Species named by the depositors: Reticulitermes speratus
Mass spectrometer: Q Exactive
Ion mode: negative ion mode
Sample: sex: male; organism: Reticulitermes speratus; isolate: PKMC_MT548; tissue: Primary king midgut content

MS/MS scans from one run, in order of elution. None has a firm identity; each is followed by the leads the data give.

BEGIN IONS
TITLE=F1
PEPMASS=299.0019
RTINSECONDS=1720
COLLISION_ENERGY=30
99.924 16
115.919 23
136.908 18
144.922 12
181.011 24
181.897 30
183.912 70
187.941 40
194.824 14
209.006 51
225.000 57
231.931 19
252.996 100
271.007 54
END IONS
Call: Neutral losses: CO to 271.007, CH2O2 to 252.996.

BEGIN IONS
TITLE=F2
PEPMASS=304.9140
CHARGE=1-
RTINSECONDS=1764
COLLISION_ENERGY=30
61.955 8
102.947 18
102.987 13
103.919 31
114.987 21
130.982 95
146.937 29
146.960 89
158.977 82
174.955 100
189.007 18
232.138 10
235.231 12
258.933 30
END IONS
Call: Likely inorganic or metal-containing ion.

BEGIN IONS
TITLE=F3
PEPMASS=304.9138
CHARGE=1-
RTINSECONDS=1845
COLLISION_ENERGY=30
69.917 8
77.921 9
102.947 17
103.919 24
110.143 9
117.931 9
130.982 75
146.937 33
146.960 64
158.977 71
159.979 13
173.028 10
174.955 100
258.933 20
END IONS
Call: Likely inorganic or metal-containing ion.

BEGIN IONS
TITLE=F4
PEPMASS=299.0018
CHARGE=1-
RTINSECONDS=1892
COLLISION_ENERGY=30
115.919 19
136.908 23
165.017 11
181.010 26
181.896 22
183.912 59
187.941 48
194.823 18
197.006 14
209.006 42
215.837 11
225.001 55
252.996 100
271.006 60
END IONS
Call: Neutral losses: CH2O2 to 252.996, C2H2O3 to 225.001.

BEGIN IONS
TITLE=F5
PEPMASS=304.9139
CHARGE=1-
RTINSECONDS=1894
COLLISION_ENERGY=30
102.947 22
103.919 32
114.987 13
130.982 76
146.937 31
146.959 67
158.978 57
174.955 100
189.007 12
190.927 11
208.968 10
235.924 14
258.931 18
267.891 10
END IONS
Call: Likely inorganic or metal-containing ion.

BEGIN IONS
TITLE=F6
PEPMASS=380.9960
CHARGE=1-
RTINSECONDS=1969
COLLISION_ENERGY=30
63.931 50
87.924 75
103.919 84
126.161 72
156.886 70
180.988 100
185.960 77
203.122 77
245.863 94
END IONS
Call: Likely inorganic or metal-containing ion.

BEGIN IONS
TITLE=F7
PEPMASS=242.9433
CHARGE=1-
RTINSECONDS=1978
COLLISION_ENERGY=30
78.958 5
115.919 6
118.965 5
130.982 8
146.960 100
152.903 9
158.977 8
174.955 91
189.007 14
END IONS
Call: Likely inorganic or metal-containing ion.

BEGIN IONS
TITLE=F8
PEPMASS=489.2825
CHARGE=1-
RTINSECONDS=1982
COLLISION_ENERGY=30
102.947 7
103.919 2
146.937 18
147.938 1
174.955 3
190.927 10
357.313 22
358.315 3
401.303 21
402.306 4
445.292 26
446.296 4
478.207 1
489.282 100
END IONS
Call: Formula candidates: C23H41N2O9- (score 0.24, explains 38%).
